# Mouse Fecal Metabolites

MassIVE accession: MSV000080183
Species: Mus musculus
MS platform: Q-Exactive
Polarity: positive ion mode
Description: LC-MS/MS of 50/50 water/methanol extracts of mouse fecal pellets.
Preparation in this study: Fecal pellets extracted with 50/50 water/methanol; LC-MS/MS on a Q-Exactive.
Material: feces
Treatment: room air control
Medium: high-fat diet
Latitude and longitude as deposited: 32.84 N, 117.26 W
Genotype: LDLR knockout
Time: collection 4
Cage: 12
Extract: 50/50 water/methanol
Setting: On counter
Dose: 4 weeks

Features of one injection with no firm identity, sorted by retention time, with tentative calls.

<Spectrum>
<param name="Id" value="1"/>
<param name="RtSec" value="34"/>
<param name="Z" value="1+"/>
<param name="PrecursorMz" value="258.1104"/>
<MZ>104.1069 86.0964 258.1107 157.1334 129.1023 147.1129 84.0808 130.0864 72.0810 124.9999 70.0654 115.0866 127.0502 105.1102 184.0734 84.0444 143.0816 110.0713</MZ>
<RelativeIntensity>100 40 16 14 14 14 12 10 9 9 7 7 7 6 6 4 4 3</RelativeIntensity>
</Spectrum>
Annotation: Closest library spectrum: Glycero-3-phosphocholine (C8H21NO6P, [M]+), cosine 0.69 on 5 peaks; too weak to name it. Formula candidates: C8H21NO6P+ (59% of fragment height). Low-mass fragments fit 115.0866 C5H11N2O+, 104.1069 C5H14NO+, 86.0964 C5H12N+, 84.0808 C5H10N+, 72.0810 C4H10N+, 70.0654 C4H8N+.

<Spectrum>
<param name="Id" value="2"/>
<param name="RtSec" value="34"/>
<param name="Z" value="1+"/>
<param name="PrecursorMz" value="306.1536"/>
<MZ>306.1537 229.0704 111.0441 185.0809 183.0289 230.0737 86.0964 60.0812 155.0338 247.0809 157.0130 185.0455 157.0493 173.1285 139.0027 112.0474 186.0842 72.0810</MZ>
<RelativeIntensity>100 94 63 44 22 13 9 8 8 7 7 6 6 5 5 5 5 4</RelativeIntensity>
<assignment>"precursor" "C10H13O6+" "C6H7O2+" "C9H13O4+" "" "" "C5H12N+" "C3H10N+" "C7H7O4+" "C10H15O7+" "C6H5O5+" "" "C7H9O4+" "" "" "" "" "C4H10N+"</assignment>
</Spectrum>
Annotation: Best ion formula, uncertain: C13H24NO7+. This scan alone may not settle the call.

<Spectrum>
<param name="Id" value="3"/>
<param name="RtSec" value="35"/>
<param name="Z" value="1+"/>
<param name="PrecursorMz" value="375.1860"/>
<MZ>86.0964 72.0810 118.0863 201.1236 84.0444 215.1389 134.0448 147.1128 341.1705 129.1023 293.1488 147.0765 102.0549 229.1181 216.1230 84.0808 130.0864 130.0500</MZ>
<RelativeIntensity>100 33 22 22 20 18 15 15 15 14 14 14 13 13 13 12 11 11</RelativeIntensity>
<assignment>"C5H12N+" "C4H10N+" "C5H12NO2+" "C9H17N2O3+" "C4H6NO+" "C10H19N2O3+" "C4H8NO4+" "C6H15N2O2+" "" "C6H13N2O+" "" "C5H11N2O3+" "C4H8NO2+" "C10H17N2O4+" "C10H18NO4+" "C5H10N+" "C6H12NO2+" "C5H8NO3+"</assignment>
</Spectrum>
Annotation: Best ion formula, uncertain: C15H27N4O7+.

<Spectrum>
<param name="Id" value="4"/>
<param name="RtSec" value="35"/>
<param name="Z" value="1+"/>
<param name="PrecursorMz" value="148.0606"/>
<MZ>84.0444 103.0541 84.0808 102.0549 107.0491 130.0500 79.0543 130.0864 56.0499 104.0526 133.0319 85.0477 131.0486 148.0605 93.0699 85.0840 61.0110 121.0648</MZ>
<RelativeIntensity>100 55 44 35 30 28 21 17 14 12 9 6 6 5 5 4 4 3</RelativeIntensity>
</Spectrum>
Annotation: [M+H]+ of C5H9NO4: glutamic acid, NC(CCC(=O)O)C(=O)O.

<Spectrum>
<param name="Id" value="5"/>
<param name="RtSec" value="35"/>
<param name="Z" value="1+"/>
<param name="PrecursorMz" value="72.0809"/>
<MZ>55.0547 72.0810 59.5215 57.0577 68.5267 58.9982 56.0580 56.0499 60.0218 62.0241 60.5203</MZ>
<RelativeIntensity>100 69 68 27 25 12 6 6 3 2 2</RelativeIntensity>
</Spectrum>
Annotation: The ion is C4H10N+. May be an in-source fragment.

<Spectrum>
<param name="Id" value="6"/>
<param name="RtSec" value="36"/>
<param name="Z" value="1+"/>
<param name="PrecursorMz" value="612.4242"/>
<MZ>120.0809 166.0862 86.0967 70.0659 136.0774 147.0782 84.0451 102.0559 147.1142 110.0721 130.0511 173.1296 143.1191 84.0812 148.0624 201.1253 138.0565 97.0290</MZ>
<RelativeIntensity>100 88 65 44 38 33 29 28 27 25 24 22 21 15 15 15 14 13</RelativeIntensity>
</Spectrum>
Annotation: Low-mass fragments fit 143.1191 C7H15N2O+, 120.0809 C8H10N+, 102.0559 C4H8NO2+, 97.0290 C5H5O2+, 86.0967 C5H12N+, 84.0812 C5H10N+, 84.0451 C4H6NO+, 70.0659 C4H8N+.

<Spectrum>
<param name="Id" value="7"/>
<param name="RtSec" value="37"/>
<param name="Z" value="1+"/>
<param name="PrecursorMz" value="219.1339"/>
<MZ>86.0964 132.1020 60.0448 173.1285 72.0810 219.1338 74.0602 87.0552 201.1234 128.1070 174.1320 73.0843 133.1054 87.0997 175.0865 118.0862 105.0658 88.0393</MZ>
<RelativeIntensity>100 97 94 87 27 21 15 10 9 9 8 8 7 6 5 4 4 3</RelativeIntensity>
<assignment>"C5H12N+" "C6H14NO2+" "C2H6NO+" "C8H17N2O2+" "C4H10N+" "precursor" "C3H8NO+" "C3H7N2O+" "C9H17N2O3+" "C7H14NO+" "" "" "" "" "" "" "" ""</assignment>
</Spectrum>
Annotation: C9H19N2O4+; most likely C9H18N2O4 as [M+H]+. No structure assigned.
Possible structures for C9H18N2O4 [M+H]+ (probability): Serylleucine, CC(C)CC(NC(=O)C(N)CO)C(=O)O (0.30); Ser-Ile, CCC(C)C(NC(=O)C(N)CO)C(=O)O (0.13); something else (0.57)

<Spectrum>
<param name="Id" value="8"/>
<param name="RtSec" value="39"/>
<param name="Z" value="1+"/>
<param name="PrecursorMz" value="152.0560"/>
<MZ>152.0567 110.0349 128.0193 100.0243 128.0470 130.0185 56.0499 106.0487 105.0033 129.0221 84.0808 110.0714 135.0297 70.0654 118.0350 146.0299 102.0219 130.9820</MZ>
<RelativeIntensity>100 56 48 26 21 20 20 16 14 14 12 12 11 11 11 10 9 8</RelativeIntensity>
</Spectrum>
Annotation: The ion is C5H6N5O+.

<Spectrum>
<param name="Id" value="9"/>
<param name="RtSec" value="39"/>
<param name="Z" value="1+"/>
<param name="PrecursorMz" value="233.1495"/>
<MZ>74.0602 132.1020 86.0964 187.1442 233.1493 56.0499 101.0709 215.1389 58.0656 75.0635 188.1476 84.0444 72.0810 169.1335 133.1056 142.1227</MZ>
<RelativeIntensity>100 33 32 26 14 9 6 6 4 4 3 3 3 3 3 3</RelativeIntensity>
<assignment>"C3H8NO+" "C6H14NO2+" "C5H12N+" "C9H19N2O2+" "precursor" "C3H6N+" "C4H9N2O+" "C10H19N2O3+" "" "" "" "" "" "" "" ""</assignment>
</Spectrum>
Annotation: C10H21N2O4+; most likely C10H20N2O4 as [M+H]+. No structure assigned. Class: Carboxylic acids and derivatives.
Possible structures for C10H20N2O4 [M+H]+ (probability): Threonylleucine, CC(C)CC(NC(=O)C(N)C(C)O)C(=O)O (0.30); Thr-Ile, CCC(C)C(NC(=O)C(N)C(C)O)C(=O)O (0.10); something else (0.60)

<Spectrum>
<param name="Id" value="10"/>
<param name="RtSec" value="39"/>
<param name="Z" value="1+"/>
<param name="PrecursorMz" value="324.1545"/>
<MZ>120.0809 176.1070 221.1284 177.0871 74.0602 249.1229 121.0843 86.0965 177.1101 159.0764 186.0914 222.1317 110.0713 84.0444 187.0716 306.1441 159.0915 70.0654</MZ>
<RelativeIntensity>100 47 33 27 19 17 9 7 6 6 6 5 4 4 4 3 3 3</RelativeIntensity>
<assignment>"C8H10N+" "C11H14NO+" "C12H17N2O2+" "C6H13N2O4+" "C3H8NO+" "C13H17N2O3+" "" "C5H12N+" "" "C6H11N2O3+" "C12H12NO+" "" "C5H8N3+" "" "" "" "" ""</assignment>
</Spectrum>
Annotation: Tentatively Phe-Thr-Gly, CC(O)C(NC(=O)C(N)Cc1ccccc1)C(=O)NCC(=O)O or a related isomer (C15H21N3O5, [M+H]+).
Possible structures for C15H21N3O5 [M+H]+ (probability): Phe-Thr-Gly, CC(O)C(NC(=O)C(N)Cc1ccccc1)C(=O)NCC(=O)O (0.54); something else (0.46)

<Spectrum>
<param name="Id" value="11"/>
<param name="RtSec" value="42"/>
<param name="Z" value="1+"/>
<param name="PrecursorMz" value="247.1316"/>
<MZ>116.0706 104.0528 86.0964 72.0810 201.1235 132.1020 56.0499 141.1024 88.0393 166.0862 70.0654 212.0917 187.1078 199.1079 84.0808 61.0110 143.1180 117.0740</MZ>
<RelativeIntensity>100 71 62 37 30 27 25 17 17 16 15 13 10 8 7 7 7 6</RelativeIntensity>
<assignment>"C5H10NO2+" "" "C5H12N+" "C4H10N+" "C9H17N2O3+" "C6H14NO2+" "C3H6N+" "C7H13N2O+" "C3H6NO2+" "C9H12NO2+" "C4H8N+" "C10H14NO4+" "C8H15N2O3+" "C9H15N2O3+" "C5H10N+" "" "C7H15N2O+" ""</assignment>
</Spectrum>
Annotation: Tentatively aspartylleucine, CC(C)CC(NC(=O)C(N)CC(=O)O)C(=O)O or a related isomer (C10H18N2O5, [M+H]+). Class: Carboxylic acids and derivatives.

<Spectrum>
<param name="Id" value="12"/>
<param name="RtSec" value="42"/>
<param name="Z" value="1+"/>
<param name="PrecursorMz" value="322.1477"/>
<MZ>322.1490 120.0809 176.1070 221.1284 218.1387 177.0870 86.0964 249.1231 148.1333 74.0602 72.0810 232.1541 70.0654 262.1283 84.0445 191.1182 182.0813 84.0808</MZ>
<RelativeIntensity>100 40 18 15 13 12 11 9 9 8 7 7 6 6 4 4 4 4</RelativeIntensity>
<assignment>"precursor" "C8H10N+" "C11H14NO+" "" "C10H20NO4+" "" "C5H12N+" "" "C7H18NO2+" "C3H8NO+" "C4H10N+" "C11H22NO4+" "C4H8N+" "C11H20NO6+" "C4H6NO+" "" "" "C5H10N+"</assignment>
</Spectrum>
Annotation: C13H24NO8+; most likely C13H24NO8 as [M]+. No structure assigned. This scan alone may not settle the call.
Possible structures for C13H24NO8 [M]+ (probability): C[N+](C)(C)CCOCCOC(=O)CC(O)(CC(=O)O)C(=O)O (in silico) (0.11); something else (0.89)

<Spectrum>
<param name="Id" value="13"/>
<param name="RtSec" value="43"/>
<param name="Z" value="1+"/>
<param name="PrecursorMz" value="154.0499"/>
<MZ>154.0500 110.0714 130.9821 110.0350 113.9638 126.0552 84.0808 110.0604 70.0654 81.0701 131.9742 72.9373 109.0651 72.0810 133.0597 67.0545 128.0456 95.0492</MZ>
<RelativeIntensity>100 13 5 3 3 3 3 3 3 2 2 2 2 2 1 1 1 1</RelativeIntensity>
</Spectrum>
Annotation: Best ion formula, uncertain: C7H8NO3+. May be an in-source fragment.

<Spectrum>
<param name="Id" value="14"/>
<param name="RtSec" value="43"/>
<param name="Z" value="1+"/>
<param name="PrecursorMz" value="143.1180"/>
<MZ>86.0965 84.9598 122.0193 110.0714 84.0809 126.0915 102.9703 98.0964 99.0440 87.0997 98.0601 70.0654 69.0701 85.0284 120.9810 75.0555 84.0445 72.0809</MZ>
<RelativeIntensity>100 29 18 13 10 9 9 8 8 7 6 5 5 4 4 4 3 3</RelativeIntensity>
<assignment>"C5H12N+" "" "" "" "C5H10N+" "C7H12NO+" "" "C6H12N+" "" "" "C5H8NO+" "C4H8N+" "C5H9+" "" "" "" "" ""</assignment>
</Spectrum>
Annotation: Best ion formula, uncertain: C7H15N2O+.

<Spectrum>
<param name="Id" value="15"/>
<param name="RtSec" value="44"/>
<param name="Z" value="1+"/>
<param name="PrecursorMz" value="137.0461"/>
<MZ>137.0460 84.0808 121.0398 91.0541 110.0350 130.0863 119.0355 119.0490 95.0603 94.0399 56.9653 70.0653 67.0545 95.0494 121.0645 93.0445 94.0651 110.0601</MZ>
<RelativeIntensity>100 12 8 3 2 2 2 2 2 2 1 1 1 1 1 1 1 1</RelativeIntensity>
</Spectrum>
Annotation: C5H5N4O+; most likely C5H4N4O as [M+H]+. No structure assigned.

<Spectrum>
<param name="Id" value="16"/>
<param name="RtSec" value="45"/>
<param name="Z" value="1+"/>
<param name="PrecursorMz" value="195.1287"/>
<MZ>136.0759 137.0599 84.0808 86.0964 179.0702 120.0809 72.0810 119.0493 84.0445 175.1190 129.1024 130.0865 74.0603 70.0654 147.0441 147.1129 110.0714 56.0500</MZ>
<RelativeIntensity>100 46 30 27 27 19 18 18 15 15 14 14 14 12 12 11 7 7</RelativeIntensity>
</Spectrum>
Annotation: Low-mass fragments fit 86.0964 C5H12N+, 74.0603 C3H8NO+, 72.0810 C4H10N+.

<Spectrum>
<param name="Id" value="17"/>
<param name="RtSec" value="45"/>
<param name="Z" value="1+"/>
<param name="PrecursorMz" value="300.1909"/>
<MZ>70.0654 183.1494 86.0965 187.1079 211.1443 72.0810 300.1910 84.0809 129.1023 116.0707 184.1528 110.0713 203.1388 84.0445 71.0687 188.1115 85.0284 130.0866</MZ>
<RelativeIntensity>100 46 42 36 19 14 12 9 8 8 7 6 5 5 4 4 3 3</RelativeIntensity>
<assignment>"C4H8N+" "C10H19N2O+" "C5H12N+" "C8H15N2O3+" "C11H19N2O2+" "C4H10N+" "precursor" "C5H10N+" "C6H13N2O+" "C5H10NO2+" "" "C5H8N3+" "C9H19N2O3+" "C4H6NO+" "" "" "" ""</assignment>
</Spectrum>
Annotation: C14H26N3O4+; most likely C14H25N3O4 as [M+H]+. No structure assigned.
Possible structures for C14H25N3O4 [M+H]+ (probability): Ile-Pro-Ala, CCC(C)C(N)C(=O)N1CCCC1C(=O)NC(C)C(=O)O (0.16); Leu-Pro-Ala, CC(C)CC(N)C(=O)N1CCCC1C(=O)NC(C)C(=O)O (0.11); something else (0.73)

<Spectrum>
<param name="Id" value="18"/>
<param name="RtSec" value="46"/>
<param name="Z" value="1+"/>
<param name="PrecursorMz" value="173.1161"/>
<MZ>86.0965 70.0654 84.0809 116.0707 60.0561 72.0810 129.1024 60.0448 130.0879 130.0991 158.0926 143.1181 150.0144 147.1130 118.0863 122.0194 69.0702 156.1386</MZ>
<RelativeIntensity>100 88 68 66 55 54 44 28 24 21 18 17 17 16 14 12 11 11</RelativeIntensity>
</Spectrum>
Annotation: Low-mass fragments fit 118.0863 C5H12NO2+, 116.0707 C5H10NO2+, 69.0702 C5H9+.

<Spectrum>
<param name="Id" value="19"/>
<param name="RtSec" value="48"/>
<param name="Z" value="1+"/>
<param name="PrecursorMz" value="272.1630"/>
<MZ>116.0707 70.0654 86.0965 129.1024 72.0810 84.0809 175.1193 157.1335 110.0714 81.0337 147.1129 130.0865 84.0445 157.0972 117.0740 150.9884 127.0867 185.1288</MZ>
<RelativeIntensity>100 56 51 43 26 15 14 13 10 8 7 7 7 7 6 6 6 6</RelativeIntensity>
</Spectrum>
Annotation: Formula candidates: C17H22NO2+ (56% of fragment height). Low-mass fragments fit 116.0707 C5H10NO2+, 86.0965 C5H12N+, 84.0809 C5H10N+, 84.0445 C4H6NO+, 72.0810 C4H10N+, 70.0654 C4H8N+.

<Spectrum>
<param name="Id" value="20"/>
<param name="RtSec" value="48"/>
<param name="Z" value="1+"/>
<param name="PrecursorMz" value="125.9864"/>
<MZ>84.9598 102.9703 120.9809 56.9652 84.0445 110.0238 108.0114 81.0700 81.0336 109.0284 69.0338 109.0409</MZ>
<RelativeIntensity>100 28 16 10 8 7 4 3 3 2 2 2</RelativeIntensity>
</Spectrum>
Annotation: Likely calcium adduct ion: CaC3H4NO2+.

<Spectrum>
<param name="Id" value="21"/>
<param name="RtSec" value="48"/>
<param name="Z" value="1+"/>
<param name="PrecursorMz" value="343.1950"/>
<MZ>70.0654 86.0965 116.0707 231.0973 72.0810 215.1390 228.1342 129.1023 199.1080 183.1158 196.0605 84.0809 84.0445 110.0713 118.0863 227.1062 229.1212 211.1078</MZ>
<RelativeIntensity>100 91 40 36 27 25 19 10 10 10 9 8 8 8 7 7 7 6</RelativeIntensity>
<assignment>"C4H8N+" "C5H12N+" "C5H10NO2+" "C9H15N2O5+" "C4H10N+" "C10H19N2O3+" "C10H18N3O3+" "C6H13N2O+" "C9H15N2O3+" "" "C9H10NO4+" "C5H10N+" "C4H6NO+" "C5H8N3+" "C5H12NO2+" "" "" "C10H15N2O3+"</assignment>
</Spectrum>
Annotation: Tentatively Leu-Asn-Pro, CC(C)CC(N)C(=O)NC(CC(N)=O)C(=O)N1CCCC1C(=O)O or a related isomer (C15H26N4O5, [M+H]+).
Possible structures for C15H26N4O5 [M+H]+ (probability): Leu-Asn-Pro, CC(C)CC(N)C(=O)NC(CC(N)=O)C(=O)N1CCCC1C(=O)O (0.12); Ile-Asn-Pro, CCC(C)C(N)C(=O)NC(CC(N)=O)C(=O)N1CCCC1C(=O)O (0.06); something else (0.82)

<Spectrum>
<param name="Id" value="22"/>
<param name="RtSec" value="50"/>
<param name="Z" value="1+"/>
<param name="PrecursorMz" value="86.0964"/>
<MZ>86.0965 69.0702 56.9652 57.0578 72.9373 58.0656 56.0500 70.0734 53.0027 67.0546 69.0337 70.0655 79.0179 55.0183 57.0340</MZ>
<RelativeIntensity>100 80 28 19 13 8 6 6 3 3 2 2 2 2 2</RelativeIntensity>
<assignment>"precursor" "C5H9+" "" "" "" "C3H8N+" "C3H6N+" "" "" "" "" "" "" "" ""</assignment>
</Spectrum>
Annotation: C5H12N+; most likely C5H11N as [M+H]+. No structure assigned. This scan alone may not settle the call.
Possible structures for C5H11N [M+H]+ (probability): Piperidine, C1CCNCC1 (0.14); pentan-2-imine, CCCC(C)=N (0.06); something else (0.80)

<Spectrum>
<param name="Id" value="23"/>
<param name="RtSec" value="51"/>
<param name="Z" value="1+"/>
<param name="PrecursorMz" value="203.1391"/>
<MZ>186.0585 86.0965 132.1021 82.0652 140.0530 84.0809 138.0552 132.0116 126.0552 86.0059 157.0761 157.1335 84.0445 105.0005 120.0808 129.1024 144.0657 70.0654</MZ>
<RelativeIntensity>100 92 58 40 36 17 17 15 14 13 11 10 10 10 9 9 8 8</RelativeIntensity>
<assignment>"" "C5H12N+" "C6H14NO2+" "C5H8N+" "" "C5H10N+" "" "" "C6H8NO2+" "" "" "C8H17N2O+" "C4H6NO+" "" "C8H10N+" "C6H13N2O+" "C6H10NO3+" "C4H8N+"</assignment>
</Spectrum>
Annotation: C9H19N2O3+; most likely C9H18N2O3 as [M+H]+. No structure assigned. Class: Carboxylic acids and derivatives.
Possible structures for C9H18N2O3 [M+H]+ (probability): Ala-Ile, CCC(C)C(NC(=O)C(C)N)C(=O)O (0.10); 2-(3-aminopropanoylamino)-3-methylpentanoic acid, CCC(C)C(NC(=O)CCN)C(=O)O (0.09); Ala-Leu, CC(C)CC(NC(=O)C(C)N)C(=O)O (0.08); something else (0.73)

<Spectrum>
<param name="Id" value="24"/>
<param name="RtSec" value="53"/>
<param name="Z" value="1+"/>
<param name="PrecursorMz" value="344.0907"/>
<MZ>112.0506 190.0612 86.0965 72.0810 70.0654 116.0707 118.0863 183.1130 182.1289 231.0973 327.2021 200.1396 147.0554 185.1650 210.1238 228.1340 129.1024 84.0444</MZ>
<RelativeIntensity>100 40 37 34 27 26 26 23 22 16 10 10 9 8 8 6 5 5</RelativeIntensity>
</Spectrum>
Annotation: Formula candidates: C13H18N3O6S+ (90% of fragment height). Low-mass fragments fit 118.0863 C5H12NO2+, 116.0707 C5H10NO2+, 86.0965 C5H12N+, 72.0810 C4H10N+, 70.0654 C4H8N+.

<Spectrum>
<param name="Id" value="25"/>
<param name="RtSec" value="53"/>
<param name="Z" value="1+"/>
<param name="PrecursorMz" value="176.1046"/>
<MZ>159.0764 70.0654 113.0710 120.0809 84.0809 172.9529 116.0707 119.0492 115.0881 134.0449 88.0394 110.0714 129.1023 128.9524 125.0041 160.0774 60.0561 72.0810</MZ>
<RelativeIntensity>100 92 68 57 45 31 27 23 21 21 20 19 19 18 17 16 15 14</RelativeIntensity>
<assignment>"C6H11N2O3+" "C4H8N+" "C5H9N2O+" "" "C5H10N+" "" "C5H10NO2+" "" "" "" "C3H6NO2+" "C5H8N3+" "" "" "" "" "" "C4H10N+"</assignment>
</Spectrum>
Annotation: Tentatively Citrulline, NC(=O)NCCCC(N)C(=O)O (C6H13N3O3, [M+H]+).
Possible structures for C6H13N3O3 [M+H]+ (probability): Citrulline, NC(=O)NCCCC(N)C(=O)O (0.68); something else (0.32)
